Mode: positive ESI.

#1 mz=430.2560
strong (>30%): 389.230 [C21H34NaO5+ loss of C2H3N]
medium (5-30%): 390.233 371.219 [C21H32NaO4+ loss of C2H5NO]
weak (<5%): 372.221
Best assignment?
Best ion formula, uncertain: C23H37NNaO5+. This ion alone may not settle the call. (p = 0.73). It comes off at 3.3 min.

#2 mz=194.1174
strong (>30%): 194.117 [C11H16NO2+ precursor] 135.044 [C8H7O2+ loss of C3H9N]
medium (5-30%): 130.989 112.978 111.968 71.952 58.066 [C3H8N+]
weak (<5%): 136.047 129.978 112.966 107.049 [C7H7O+ loss of C4H9NO] 89.962
What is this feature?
C11H16NO2+; most likely C11H16NO2 as [M]+. No structure assigned. (p = 0.81). It comes off at 3.3 min.
Ranked candidates for C11H16NO2 [M]+: (4-carboxyphenyl)methyl-trimethylazanium, C[N+](C)(C)Cc1ccc(C(=O)O)cc1, p=0.48 | (3-carboxyphenyl)methyl-trimethylazanium, C[N+](C)(C)Cc1cccc(C(=O)O)c1, p=0.03 | other, p=0.49

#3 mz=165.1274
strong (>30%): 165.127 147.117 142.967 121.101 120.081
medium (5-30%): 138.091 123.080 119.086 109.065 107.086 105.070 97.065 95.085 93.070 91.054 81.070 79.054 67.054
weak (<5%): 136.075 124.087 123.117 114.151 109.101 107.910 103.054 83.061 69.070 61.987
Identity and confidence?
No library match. No formula scored well. Neutral losses: H2O to 147.117, C2H6O to 119.086, C4H8 to 109.065, C5H8 to 97.065. Low-mass fragments fit 147.117 C11H15+, 124.087 C6H10N3+, 123.117 C9H15+, 123.080 C8H11O+, 121.101 C9H13+, 120.081 C8H10N+, 119.086 C9H11+, 109.101 C8H13+, 109.065 C7H9O+, 107.086 C8H11+, 105.070 C8H9+, 97.065 C6H9O+, 95.085 C7H11+, 93.070 C7H9+, 91.054 C7H7+, 81.070 C6H9+, 79.054 C6H7+, 67.054 C5H7+. Possible markers: 120.081 (phenylalanine immonium), 91.054 (benzyl or tropylium). It comes off at 3.4 min.

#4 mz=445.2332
strong (>30%): 267.170 [C14H23N2O3+] 250.144 [C14H20NO3+] 137.060 [C8H9O2+] 72.081 [C4H10N+]
medium (5-30%): 445.234 [C24H33N2O6+ precursor] 268.174 179.070 [C10H11O3+]
weak (<5%): 307.163 251.148 249.159 [C14H21N2O2+] 147.158 86.096 [C5H12N+] 73.084
Best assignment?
[M+H]+ of C24H32N2O6; best candidate, uncertain: JBIR-94, COc1cc(CCC(=O)NCCCCNC(=O)CCc2ccc(O)c(OC)c2)ccc1O. (p = 0.70). It comes off at 3.4 min.
Ranked candidates for C24H32N2O6 [M+H]+: JBIR-94, COc1cc(CCC(=O)NCCCCNC(=O)CCc2ccc(O)c(OC)c2)ccc1O, p=0.70 | other, p=0.30

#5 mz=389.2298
strong (>30%): 389.230 [C21H34NaO5+ precursor] 371.219 [C21H32NaO4+ loss of H2O]
weak (<5%): 372.223
Annotation?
[M+Na]+ of C21H34O5; best candidate, uncertain: Arbaprostil, CCCCCC(C)(O)C=CC1C(O)CC(=O)C1CC=CCCCC(=O)O. (p = 0.65). It comes off at 3.4 min.
Ranked candidates for C21H34O5 [M+Na]+: Arbaprostil, CCCCCC(C)(O)C=CC1C(O)CC(=O)C1CC=CCCCC(=O)O, p=0.65 | Prostaglandin E2 methyl ester, CCCCCC(O)C=CC1C(O)CC(=O)C1CC=CCCCC(=O)OC, p=0.04 | CCCCCC(O)C=CC1C(CCCCCCC(=O)O)=C(C=O)CC1O, p=0.03 | other, p=0.28

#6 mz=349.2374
strong (>30%): 349.237 [C21H33O4+ precursor]
medium (5-30%): 331.226 [C21H31O3+ loss of H2O] 313.216 [C21H29O2+ loss of 2 H2O] 301.216 [C20H29O2+ loss of CH4O2] 295.204 [C21H27O+ loss of 3 H2O] 283.205 [C20H27O+ loss of CH6O3] 159.117 [C12H15+] 147.117 [C11H15+] 145.101 [C11H13+] 135.117 [C10H15+] 133.101 [C10H13+] 131.085 [C10H11+] 121.101 [C9H13+] 107.085 [C8H11+] 81.070 [C6H9+]
weak (<5%): 267.210 [C20H27+ loss of CH6O4] 253.196 241.195 [C18H25+] 187.112 [C13H15O+] 183.117 [C14H15+] 175.111 [C12H15O+] 173.132 [C13H17+] 169.101 [C13H13+] 161.132 [C12H17+] 157.101 [C12H13+] 119.085 [C9H11+] 109.101 [C8H13+] 95.085 [C7H11+]
What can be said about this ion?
[M+H]+ of C21H32O4; best candidate, uncertain: Alfadolone, CC12CC(=O)C3C(CCC4CC(O)CCC43C)C1CCC2C(=O)CO. (p = 0.61). It comes off at 3.4 min.
Ranked candidates for C21H32O4 [M+H]+: Alfadolone, CC12CC(=O)C3C(CCC4CC(O)CCC43C)C1CCC2C(=O)CO, p=0.61 | CC(=O)C1(O)CCC2C3CCC4CC(O)CCC4(C)C3C(=O)CC21C, p=0.07 | CC12CCCCC1CCC1C2C2CC3(C(O)O2)C(C(=O)CO)CCC13, p=0.05 | CC12CCC(O)CC1CCC1C2C(=O)CC2(C)C1CCC(=O)C2(C)O, p=0.04 | other, p=0.23

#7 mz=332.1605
strong (>30%): 332.160 [C17H22N3O4+ precursor]
medium (5-30%): 314.147 286.154 [C16H20N3O2+ loss of CH2O2] 161.132 [C12H17+] 95.086 [C7H11+]
Which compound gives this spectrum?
Best ion formula, uncertain: C17H22N3O4+. (p = 0.72). It comes off at 3.5 min.

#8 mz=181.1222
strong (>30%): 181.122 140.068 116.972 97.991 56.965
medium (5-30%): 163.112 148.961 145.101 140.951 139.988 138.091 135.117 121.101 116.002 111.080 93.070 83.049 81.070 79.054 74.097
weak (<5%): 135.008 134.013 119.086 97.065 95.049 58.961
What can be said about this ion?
The ion is C11H17O2+. This ion alone may not settle the call. Some main peaks are unassigned, so the spectrum may be mixed. It comes off at 3.5 min.

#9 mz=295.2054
strong (>30%): 295.205 [C21H27O+ precursor]
medium (5-30%): 277.194 [C21H25+ loss of H2O] 267.101 253.192 239.143 [C17H19O+ loss of C4H8] 221.133 [C17H17+ loss of C4H10O] 209.132 [C16H17+ loss of C5H10O] 107.085 [C8H11+] 95.086 [C7H11+] 93.070 [C7H9+] 81.070 [C6H9+]
weak (<5%): 289.317 217.064 211.148 [C16H19+ loss of C5H8O] 171.116 [C13H15+] 135.116 [C10H15+] 101.982 99.080 [C6H11O+] 85.065 [C5H9O+] 78.872
Identity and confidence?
Best ion formula, uncertain: C21H27O+. (p = 0.83). It comes off at 3.6 min.
Ranked candidates: CC12CCC(O)CC1=CC=C1C2CCC2(C)C(C(=O)CO)CCC12 as [M+H-2H2O]+, p=0.10 | CC(=O)C1CCC2C3=CC=C4CC(O)CCC4(C)C3=CCC12C as [M+H-H2O]+, p=0.06 | 6beta-hydroxyprogesterone, CC(=O)C1CCC2C3CC(O)C4=CC(=O)CCC4(C)C3CCC12C as [M+H-2H2O]+, p=0.05 | E-volkendousin, CC=C1C(=O)CC2C3CC=C4C(O)C(O)CCC4(C)C3CCC12C as [M+H-2H2O]+, p=0.04 | other, p=0.75

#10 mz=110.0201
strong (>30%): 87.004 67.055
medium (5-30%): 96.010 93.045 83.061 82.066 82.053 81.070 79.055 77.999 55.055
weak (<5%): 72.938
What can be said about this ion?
Reads as magnesium adduct ion (MgC2H4N3O+). This scan alone may not settle the call. (p = 0.90). It comes off at 3.6 min.

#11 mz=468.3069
strong (>30%): 156.077 [C6H10N3O2+] 110.071 [C5H8N3+]
medium (5-30%): 468.309 [C24H42N3O6+ precursor]
weak (<5%): 421.945 344.172
Identity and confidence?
Best ion formula, uncertain: C24H42N3O6+. (p = 0.65). It comes off at 3.6 min.

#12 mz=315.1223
strong (>30%): 133.065 [C9H9O+]
medium (5-30%): 297.111 [C18H17O4+ loss of H2O] 279.102 [C18H15O3+ loss of 2 H2O] 165.055 [C9H9O3+] 149.060 [C9H9O2+] 123.044 [C7H7O2+] 107.049 [C7H7O+]
weak (<5%): 315.121 [C18H19O5+ precursor] 145.065 [C10H9O+] 134.068 105.070 [C8H9+]
Annotation?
Tentatively 6-Hydroxyenterolactone, O=C1OCC(Cc2cccc(O)c2)C1Cc1cc(O)ccc1O or a related isomer (C18H18O5, [M+H]+). (p = 0.52). It comes off at 3.6 min.
Ranked candidates for C18H18O5 [M+H]+: 5-Hydroxyenterolactone, O=C1OCC(Cc2cccc(O)c2)C1Cc1cc(O)cc(O)c1, p=0.26 | 4'-Hydroxyenterolactone, O=C1OCC(Cc2ccc(O)c(O)c2)C1Cc1cccc(O)c1, p=0.10 | 4-Hydroxyenterolactone, O=C1OCC(Cc2cccc(O)c2)C1Cc1ccc(O)c(O)c1, p=0.08 | 6'-Hydroxyenterolactone, O=C1OCC(Cc2cc(O)ccc2O)C1Cc1cccc(O)c1, p=0.04 | 6-Hydroxyenterolactone, O=C1OCC(Cc2cccc(O)c2)C1Cc1cc(O)ccc1O, p=0.04 | other, p=0.48

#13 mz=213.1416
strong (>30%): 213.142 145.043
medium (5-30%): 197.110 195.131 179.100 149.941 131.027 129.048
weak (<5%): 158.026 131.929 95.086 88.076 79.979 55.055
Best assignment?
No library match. No formula scored well. Neutral losses: H2O to 195.131. Low-mass fragments fit 95.086 C7H11+. It comes off at 3.6 min.

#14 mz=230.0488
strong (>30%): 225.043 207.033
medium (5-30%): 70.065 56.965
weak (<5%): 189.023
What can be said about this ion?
Reads as siloxane background ion. (p = 0.95). It comes off at 3.7 min.

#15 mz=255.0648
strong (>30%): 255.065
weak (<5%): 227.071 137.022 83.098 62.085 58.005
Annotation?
The ion is C15H11O4+. It comes off at 3.7 min.

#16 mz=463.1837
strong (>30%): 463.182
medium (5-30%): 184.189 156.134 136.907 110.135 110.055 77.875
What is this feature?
The ion is C24H28N2NaO6+. This ion alone may not settle the call. It comes off at 3.7 min.

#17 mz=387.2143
strong (>30%): 387.214 [C21H32NaO5+ precursor] 99.005 [C2H4NaO3+]
medium (5-30%): 273.136 135.884 83.964
What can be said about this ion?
C21H32NaO5+; most likely C21H32O5 as [M+Na]+. No structure assigned. (p = 0.77). It comes off at 3.7 min.
Ranked candidates for C21H32O5 [M+Na]+: Tetrahydrocortisone, CC12CCC(O)CC1CCC1C2C(=O)CC2(C)C1CCC2(O)C(=O)CO, p=0.27 | O=C(O)COCCC1=CC2CC(O)C(C(=O)CCC3CCCCC3)C2C1, p=0.03 | other, p=0.70

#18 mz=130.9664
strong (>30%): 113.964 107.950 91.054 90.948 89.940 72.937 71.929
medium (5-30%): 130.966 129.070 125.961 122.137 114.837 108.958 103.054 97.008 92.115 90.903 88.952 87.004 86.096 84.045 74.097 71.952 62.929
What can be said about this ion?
Reads as inorganic or metal-containing ion. (p = 0.80). It comes off at 3.7 min.

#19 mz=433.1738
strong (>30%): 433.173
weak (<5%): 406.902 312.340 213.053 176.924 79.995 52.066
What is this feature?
Best ion formula, uncertain: C23H26N2NaO5+. This scan alone may not settle the call. It comes off at 3.7 min.

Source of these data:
Source: Rattus norvegicus
MS platform: Q Exactive
Method: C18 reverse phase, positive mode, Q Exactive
Extract: 50% MeOH
Setting: site NY
Material: cecum
Title: CMI - SEED - Cecum Metabolomics
Keywords: rat, cecum, SEED, CMI
